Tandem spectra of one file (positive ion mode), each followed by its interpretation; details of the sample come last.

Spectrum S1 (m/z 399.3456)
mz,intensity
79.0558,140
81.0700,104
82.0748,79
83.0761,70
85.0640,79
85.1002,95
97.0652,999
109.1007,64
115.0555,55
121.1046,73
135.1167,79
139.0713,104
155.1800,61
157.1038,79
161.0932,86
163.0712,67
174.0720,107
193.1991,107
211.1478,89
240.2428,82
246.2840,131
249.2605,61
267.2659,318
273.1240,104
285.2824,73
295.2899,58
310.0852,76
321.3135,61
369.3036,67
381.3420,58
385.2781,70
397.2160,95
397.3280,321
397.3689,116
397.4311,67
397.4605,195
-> Best ion formula, uncertain: C24H47O4+. tR 7.7 min.

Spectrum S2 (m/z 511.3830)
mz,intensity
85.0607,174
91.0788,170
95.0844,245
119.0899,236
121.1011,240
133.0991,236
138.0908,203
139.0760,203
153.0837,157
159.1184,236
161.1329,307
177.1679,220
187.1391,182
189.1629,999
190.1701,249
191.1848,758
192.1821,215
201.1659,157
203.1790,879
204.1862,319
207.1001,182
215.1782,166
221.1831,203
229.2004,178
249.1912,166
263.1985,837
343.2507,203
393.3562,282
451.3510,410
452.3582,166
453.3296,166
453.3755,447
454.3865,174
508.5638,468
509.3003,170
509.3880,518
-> Best ion formula, uncertain: C30H55O4S+. A better scan would help confirm this. tR 7.9 min.

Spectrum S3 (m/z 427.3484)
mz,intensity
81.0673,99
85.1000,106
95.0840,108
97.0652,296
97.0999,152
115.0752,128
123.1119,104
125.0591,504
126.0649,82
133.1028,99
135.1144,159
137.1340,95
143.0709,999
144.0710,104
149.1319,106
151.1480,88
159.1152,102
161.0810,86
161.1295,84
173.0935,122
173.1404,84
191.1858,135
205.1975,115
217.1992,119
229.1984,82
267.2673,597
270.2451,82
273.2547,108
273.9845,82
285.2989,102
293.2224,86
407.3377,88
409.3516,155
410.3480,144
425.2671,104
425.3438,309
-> Low-mass fragments fit 151.1480 C11H19+, 149.1319 C11H17+, 143.0709 C7H11O3+, 97.0652 C6H9O+. tR 8.1 min.

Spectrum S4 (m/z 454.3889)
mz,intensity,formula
93.0707,45,C7H9+
121.0714,52,
126.0947,41,
131.0491,39,
137.1331,34,
140.0675,35,
154.1224,38,
155.1063,140,C9H15O2+
167.1065,43,C10H15O2+
180.1383,54,C11H18NO+
196.1336,441,C11H18NO2+
198.1858,34,
201.0887,56,
210.1460,43,
222.1507,38,
239.2536,71,
242.2877,37,
265.2728,49,
273.1944,41,
282.2838,97,
301.2959,51,
369.2345,35,
397.3515,35,
406.3658,96,C26H48NO2+ (loss of CH4O2)
413.2693,51,
413.3895,54,
414.2772,42,
418.3618,63,
419.3778,126,
436.3775,999,C27H50NO3+ (loss of H2O)
437.3821,335,
438.3839,43,
451.3657,56,
452.3663,50,
452.5153,126,
454.3879,907,C27H52NO4+ (precursor)
-> Best ion formula, uncertain: C27H52NO4+. tR 8.5 min.

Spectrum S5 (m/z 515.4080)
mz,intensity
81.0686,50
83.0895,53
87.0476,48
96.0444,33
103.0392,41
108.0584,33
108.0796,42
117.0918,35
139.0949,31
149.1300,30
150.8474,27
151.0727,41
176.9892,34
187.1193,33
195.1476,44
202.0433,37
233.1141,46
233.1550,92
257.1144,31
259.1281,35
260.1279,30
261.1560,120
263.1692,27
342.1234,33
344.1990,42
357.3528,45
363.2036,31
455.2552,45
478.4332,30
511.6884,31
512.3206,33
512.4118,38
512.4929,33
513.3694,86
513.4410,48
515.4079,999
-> Low-mass fragments fit 117.0918 C6H13O2+, 103.0392 C4H7O3+, 96.0444 C5H6NO+. tR 8.7 min.

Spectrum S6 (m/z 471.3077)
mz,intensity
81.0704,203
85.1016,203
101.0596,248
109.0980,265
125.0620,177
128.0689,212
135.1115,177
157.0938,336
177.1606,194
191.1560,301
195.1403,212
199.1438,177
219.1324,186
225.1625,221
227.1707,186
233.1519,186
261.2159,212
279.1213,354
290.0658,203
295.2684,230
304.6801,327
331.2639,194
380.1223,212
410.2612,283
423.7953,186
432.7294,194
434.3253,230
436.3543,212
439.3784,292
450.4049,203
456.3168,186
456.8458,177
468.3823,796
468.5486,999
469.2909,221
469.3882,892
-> Low-mass fragments fit 85.1016 C6H13+, 81.0704 C6H9+. tR 8.7 min.

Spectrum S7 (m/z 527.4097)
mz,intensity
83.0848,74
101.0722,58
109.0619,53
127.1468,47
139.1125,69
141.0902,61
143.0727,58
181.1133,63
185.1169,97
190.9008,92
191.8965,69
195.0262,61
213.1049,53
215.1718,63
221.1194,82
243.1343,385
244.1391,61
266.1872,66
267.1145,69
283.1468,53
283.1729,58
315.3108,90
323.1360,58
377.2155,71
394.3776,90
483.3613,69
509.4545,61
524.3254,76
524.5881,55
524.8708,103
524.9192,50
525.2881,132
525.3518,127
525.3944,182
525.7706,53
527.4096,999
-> Best ion formula, uncertain: C34H55O4+. This ion alone may not settle the call. tR 9.2 min.

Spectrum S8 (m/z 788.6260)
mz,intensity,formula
87.0440,197,C4H7O2+
101.0709,175,
117.0919,122,
133.1042,134,
196.2125,78,
204.1649,116,
211.0915,293,
223.0901,80,
234.1299,78,
245.2289,76,
262.2498,249,
280.2619,271,C18H34NO+
298.2727,285,C18H36NO2+
328.3130,102,C24H40+•
373.2052,84,C15H33O10+
395.3639,104,
429.4386,76,
445.2295,203,
501.2854,156,
503.2975,100,
590.5488,76,C38H72NO3+
607.5468,76,C42H71O2+
608.5594,873,C38H74NO4+
609.5591,124,C42H73O2+
623.4705,357,C33H67O10+
624.4616,108,
626.5051,78,
626.5699,999,C38H76NO5+
627.5762,534,
628.5867,116,C38H78NO5+
784.5835,94,
785.5251,559,
786.0207,449,
786.5281,315,
786.6129,88,
787.0540,247,
-> Likely formula C44H85NO10 ([M+H]+, ion C44H86NO10+). tR 9.3 min.

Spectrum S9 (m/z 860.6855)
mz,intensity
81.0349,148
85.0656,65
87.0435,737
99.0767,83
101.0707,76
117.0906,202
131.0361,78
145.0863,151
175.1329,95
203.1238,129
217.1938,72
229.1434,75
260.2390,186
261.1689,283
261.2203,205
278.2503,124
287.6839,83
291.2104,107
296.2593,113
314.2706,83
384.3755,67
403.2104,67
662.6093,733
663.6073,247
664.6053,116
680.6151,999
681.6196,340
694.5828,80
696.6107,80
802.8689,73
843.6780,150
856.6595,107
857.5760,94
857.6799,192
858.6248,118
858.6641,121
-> Low-mass fragments fit 145.0863 C7H13O3+, 101.0707 C4H9N2O+, 87.0435 C4H7O2+. tR 9.4 min.

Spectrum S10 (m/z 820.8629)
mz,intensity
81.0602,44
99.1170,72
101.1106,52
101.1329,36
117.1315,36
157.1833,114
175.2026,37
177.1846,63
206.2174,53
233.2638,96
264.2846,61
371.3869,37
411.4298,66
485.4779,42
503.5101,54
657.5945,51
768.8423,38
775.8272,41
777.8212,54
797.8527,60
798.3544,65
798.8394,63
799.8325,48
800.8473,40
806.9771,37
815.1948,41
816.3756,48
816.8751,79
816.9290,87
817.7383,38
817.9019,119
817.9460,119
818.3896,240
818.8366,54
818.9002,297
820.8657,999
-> Low-mass fragments fit 101.1329 C7H17+, 99.1170 C7H15+. tR 9.6 min.

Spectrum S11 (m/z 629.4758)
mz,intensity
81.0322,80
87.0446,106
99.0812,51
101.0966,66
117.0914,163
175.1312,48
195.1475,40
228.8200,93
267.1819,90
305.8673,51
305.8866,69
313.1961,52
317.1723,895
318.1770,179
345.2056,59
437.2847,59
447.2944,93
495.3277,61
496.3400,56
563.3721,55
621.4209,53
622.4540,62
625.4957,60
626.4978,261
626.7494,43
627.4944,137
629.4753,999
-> Low-mass fragments fit 117.0914 C6H13O2+, 101.0966 C6H13O+, 99.0812 C6H11O+, 87.0446 C4H7O2+. tR 9.7 min.

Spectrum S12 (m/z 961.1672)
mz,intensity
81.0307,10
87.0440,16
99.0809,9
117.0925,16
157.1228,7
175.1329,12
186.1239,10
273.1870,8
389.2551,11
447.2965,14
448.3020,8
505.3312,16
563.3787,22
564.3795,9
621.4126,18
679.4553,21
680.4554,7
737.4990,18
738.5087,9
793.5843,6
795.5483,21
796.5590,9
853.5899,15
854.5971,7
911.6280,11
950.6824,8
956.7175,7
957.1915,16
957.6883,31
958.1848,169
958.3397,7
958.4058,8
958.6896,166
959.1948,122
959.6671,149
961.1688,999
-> Low-mass fragments fit 99.0809 C6H11O+, 87.0440 C4H7O2+. tR 9.7 min.

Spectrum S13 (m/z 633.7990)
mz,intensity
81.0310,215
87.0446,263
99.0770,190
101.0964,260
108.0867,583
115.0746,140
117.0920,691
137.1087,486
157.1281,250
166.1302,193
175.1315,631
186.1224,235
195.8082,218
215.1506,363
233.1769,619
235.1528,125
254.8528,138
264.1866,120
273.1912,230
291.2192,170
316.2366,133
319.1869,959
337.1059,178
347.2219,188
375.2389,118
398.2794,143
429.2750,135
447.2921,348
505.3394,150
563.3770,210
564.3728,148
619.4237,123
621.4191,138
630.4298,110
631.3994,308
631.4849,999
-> Low-mass fragments fit 101.0964 C6H13O+, 87.0446 C4H7O2+. tR 9.8 min.

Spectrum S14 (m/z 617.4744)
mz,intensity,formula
87.0458,38,
136.0067,36,
158.1077,36,
209.1551,35,
212.1449,36,
247.8221,44,
261.1199,34,
301.1747,32,
302.1844,154,C17H27NaO3+•
303.1776,34,
305.1812,49,
313.2256,35,
319.1896,64,C19H27O4+
329.2090,47,
333.1531,33,
333.2039,999,
334.2052,290,
335.2148,55,
336.3499,43,
409.4150,37,
515.3107,70,
573.3553,56,
614.3392,31,
614.4811,349,
614.5328,31,
615.2575,49,
615.4305,103,
615.4936,138,
615.5823,170,
617.4754,771,C36H66NaO6+ (precursor)
-> Best ion formula, uncertain: C36H66NaO6+. tR 9.8 min.

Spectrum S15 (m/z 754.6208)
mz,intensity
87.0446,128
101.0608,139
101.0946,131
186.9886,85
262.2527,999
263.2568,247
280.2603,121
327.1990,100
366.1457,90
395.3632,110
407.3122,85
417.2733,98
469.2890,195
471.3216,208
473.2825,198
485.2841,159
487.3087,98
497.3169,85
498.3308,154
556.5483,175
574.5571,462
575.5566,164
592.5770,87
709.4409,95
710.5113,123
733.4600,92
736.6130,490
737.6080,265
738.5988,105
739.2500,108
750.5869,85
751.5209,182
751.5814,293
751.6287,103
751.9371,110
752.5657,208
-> Likely formula C44H83NO8 ([M+H]+, ion C44H84NO8+). tR 9.8 min.

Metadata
Organism: Homo sapiens
Instrument: maXis
Material: feces
Dataset: Danone fermentation study
